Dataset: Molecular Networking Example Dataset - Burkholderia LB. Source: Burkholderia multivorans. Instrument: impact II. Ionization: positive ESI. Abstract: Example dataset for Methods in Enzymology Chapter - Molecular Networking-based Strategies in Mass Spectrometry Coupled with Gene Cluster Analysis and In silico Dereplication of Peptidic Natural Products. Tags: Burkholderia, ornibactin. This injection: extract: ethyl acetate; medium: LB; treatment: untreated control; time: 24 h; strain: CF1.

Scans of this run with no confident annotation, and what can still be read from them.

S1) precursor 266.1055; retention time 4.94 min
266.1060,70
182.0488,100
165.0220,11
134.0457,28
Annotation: [M+H]+ of C11H15N5OS, probably CSc1nc(NCC=C(C)CO)c2[nH]cnc2n1. Likely class: Imidazopyrimidines. (p = 0.72).
Annotated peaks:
134.0457 C5H4N5+
165.0220 C6H5N4S+ (piece *c1nc(SC)nc2nc[nH]c12)
182.0488 C6H8N5S+ (piece *Nc1nc(SC)nc2nc[nH]c12)
266.1060 C11H16N5OS+ precursor
Ranked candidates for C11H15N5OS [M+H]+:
72% CSc1nc(NCC=C(C)CO)c2[nH]cnc2n1
28% not listed

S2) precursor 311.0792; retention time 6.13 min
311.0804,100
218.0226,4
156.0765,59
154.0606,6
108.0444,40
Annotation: [M+H]+ of C12H14N4O4S, probably Sulfadimethoxine, COc1cc(NS(=O)(=O)c2ccc(N)cc2)nc(OC)n1. Likely class: Benzene and substituted derivatives. (p = 0.81).
Annotated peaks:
108.0444 C6H6NO+
154.0606 C6H8N3O2+ (piece *Nc1cc(OC)nc(OC)n1)
156.0765 C6H10N3O2+ (piece *Nc1cc(OC)nc(OC)n1)
218.0226 C6H8N3O4S+ (piece *S(=O)(=O)Nc1cc(OC)nc(OC)n1)
311.0804 C12H15N4O4S+ precursor
Ranked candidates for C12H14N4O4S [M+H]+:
81% Sulfadimethoxine, COc1cc(NS(=O)(=O)c2ccc(N)cc2)nc(OC)n1
10% Sulfadoxine, COc1ncnc(NS(=O)(=O)c2ccc(N)cc2)c1OC
6% sulphamoprine, COc1cc(OC)nc(NS(=O)(=O)c2ccc(N)cc2)n1
3% not listed

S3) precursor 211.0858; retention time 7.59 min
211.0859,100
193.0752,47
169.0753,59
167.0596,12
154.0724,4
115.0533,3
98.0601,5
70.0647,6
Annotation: [M+H]+ of C13H10N2O, probably 1-acetyl beta carboline, CC(=O)c1nccc2c1[nH]c1ccccc12. (p = 0.73).
Annotated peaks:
115.0533 C9H7+ loss of C4H4N2O
167.0596 C11H7N2+ loss of C2H4O
169.0753 C11H9N2+ loss of C2H2O
193.0752 C13H9N2+ loss of H2O
211.0859 C13H11N2O+ precursor
Ranked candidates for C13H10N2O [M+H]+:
73% 1-acetyl beta carboline, CC(=O)c1nccc2c1[nH]c1ccccc12
5% 1-(3H-benzo[e]benzimidazol-2-yl)ethanone, CC(=O)c1nc2c(ccc3ccccc32)[nH]1
22% not listed

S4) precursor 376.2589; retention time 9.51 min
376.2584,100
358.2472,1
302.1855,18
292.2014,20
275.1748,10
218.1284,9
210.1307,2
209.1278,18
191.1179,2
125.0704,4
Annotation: [M+H]+ of C21H33N3O3; best candidate, uncertain: CC(C)(C)C(=O)Nc1cc(NC(=O)C(C)(C)C)cc(NC(=O)C(C)(C)C)c1. Likely class: Benzene and substituted derivatives. (p = 0.69).
Annotated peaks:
125.0704 C6H9N2O+
191.1179 C11H15N2O+
209.1278 C11H17N2O2+
218.1284 C12H16N3O+
275.1748 C16H23N2O2+
292.2014 C16H26N3O2+ loss of C5H8O
302.1855 C17H24N3O2+ loss of C4H10O
358.2472 C21H32N3O2+ loss of H2O
376.2584 C21H34N3O3+ precursor
Ranked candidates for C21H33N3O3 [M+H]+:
69% CC(C)(C)C(=O)Nc1cc(NC(=O)C(C)(C)C)cc(NC(=O)C(C)(C)C)c1
31% not listed

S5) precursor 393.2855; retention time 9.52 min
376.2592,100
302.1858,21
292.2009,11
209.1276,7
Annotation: [M+NH4]+ of C21H33N3O3; best candidate, uncertain: CC(C)(C)C(=O)Nc1cc(NC(=O)C(C)(C)C)cc(NC(=O)C(C)(C)C)c1. Likely class: Benzene and substituted derivatives. (p = 0.65).
Annotated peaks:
209.1276 C11H17N2O2+
292.2009 C16H26N3O2+
376.2592 C21H34N3O3+ loss of NH3
Ranked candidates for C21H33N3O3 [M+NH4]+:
65% CC(C)(C)C(=O)Nc1cc(NC(=O)C(C)(C)C)cc(NC(=O)C(C)(C)C)c1
5% N-[3,5-bis(2-methylbutanoylamino)phenyl]-2-methylbutanamide, CCC(C)C(=O)Nc1cc(NC(=O)C(C)CC)cc(NC(=O)C(C)CC)c1
30% not listed

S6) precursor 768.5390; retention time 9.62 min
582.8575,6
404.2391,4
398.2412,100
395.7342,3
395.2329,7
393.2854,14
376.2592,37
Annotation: [2M+NH4]+ of C21H33N3O3; best candidate, uncertain: CC(C)(C)C(=O)Nc1cc(NC(=O)C(C)(C)C)cc(NC(=O)C(C)(C)C)c1. Likely class: Benzene and substituted derivatives. Another ion of the same compound would help confirm this. (p = 0.52)

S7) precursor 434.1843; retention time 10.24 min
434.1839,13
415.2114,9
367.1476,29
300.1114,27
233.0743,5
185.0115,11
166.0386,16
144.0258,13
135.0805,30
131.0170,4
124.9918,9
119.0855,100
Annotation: Small ions: 119.0855 C9H11+.

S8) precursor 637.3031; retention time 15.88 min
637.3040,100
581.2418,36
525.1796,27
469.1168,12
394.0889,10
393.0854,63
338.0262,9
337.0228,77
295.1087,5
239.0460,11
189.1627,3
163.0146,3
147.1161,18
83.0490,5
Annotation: [M+H]+ of C33H50O8P2; best candidate, uncertain: CC(C)(C)c1ccc(OP2(=O)OCC3(CO2)COP(=O)(Oc2ccc(C(C)(C)C)cc2C(C)(C)C)OC3)c(C(C)(C)C)c1. This scan alone may not settle the call. (p = 0.60).
Annotated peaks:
83.0490 C5H7O+
147.1161 C11H15+
163.0146 C5H8O4P+
393.0854 C15H23O8P2+
469.1168 C21H27O8P2+
525.1796 C25H35O8P2+
581.2418 C29H43O8P2+ loss of C4H8
637.3040 C33H51O8P2+ precursor
Ranked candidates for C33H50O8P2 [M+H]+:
60% CC(C)(C)c1ccc(OP2(=O)OCC3(CO2)COP(=O)(Oc2ccc(C(C)(C)C)cc2C(C)(C)C)OC3)c(C(C)(C)C)c1
40% not listed

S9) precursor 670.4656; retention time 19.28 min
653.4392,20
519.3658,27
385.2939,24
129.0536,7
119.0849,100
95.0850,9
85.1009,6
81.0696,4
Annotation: Ion formula probably C40H64NO7+. (p = 0.70).
Annotated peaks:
81.0696 C6H9+
85.1009 C6H13+
95.0850 C7H11+
119.0849 C9H11+
129.0536 C6H9O3+
385.2939 C22H41O5+
519.3658 C31H51O6+
653.4392 C40H61O7+ loss of NH3
Ranked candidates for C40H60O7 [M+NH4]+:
11% CCCCCCCCCCCCCCCC(=O)OCC(O)C1OC(c2ccc(C)c(C)c2)OC2COC(c3ccc(C)c(C)c3)OC21 (in silico)
3% CCCCCCCCCCCCCCCC(=O)OC(CO)C1OC(c2ccc(C)c(C)c2)OC2COC(c3ccc(C)c(C)c3)OC21 (in silico)
86% not listed

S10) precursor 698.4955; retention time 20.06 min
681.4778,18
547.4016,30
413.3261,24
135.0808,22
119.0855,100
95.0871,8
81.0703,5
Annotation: Ion formula probably C42H68NO7+. (p = 0.64).
Annotated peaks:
81.0703 C6H9+
119.0855 C9H11+
135.0808 C9H11O+
413.3261 C24H45O5+
547.4016 C33H55O6+
Ranked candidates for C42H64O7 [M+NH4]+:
33% CCCCCCCCCCCCCCCCCC(=O)OCC(O)C1OC(c2ccc(C)c(C)c2)OC2COC(c3ccc(C)c(C)c3)OC21
67% not listed

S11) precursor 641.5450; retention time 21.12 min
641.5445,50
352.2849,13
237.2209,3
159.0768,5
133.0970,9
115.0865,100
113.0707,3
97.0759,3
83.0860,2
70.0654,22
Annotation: Ion C37H73N2O6+, likely [M+H]+ of C37H72N2O6; structure open. Likely class: Carboxylic acids and derivatives. (p = 0.82).
Annotated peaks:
70.0654 C4H8N+
115.0865 C5H11N2O+
133.0970 C5H13N2O2+
159.0768 C6H11N2O3+
352.2849 C21H38NO3+
641.5445 C37H73N2O6+ precursor

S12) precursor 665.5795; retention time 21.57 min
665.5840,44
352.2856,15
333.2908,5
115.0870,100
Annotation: Ion formula probably C40H77N2O5+. Likely class: Carboxylic acids and derivatives. (p = 0.68).
Annotated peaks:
115.0870 C5H11N2O+
333.2908 C21H37N2O+
352.2856 C21H38NO3+
665.5840 C40H77N2O5+ precursor

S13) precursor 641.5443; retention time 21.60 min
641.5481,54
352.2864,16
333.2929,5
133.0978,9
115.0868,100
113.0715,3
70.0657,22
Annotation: Ion C37H73N2O6+, likely [M+H]+ of C37H72N2O6; structure open. Likely class: Carboxylic acids and derivatives. (p = 0.82).
Annotated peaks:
70.0657 C4H8N+
115.0868 C5H11N2O+
133.0978 C5H13N2O2+
641.5481 C37H73N2O6+ precursor
